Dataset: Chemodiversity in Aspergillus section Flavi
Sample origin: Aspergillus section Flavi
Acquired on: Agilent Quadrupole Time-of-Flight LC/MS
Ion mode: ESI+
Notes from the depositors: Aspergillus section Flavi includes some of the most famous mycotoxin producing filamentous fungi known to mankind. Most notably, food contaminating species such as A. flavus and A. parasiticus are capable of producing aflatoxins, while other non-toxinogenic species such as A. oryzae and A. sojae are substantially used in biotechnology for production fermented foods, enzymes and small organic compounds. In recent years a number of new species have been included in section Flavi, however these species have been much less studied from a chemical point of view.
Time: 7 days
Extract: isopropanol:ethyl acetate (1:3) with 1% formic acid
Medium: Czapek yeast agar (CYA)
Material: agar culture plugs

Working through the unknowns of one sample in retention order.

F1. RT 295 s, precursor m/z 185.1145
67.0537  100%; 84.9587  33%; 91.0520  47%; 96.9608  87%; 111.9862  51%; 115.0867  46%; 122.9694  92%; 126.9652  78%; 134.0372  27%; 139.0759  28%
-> Likely inorganic or metal-containing ion. A better scan would help confirm this. (p = 0.78)

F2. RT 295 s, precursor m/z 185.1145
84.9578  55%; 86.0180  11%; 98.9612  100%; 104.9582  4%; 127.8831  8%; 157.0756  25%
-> Likely inorganic or metal-containing ion. A better scan would help confirm this. (p = 0.78)

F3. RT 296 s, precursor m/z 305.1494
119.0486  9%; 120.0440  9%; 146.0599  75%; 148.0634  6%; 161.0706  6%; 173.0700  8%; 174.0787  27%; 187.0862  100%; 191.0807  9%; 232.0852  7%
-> Candidate ion formulas, none certain: C16H21N2O4+ 0.73. Top candidate: [M+H]+ of C16H20N2O4. Assuming C16H21N2O4+: fragments: 191.0807 C10H11N2O2+, 187.0862 C11H11N2O+, 173.0700 C10H9N2O+, 161.0706 C9H9N2O+, 146.0599 C9H8NO+, 120.0440 C7H6NO+, 119.0486 C8H7O+.
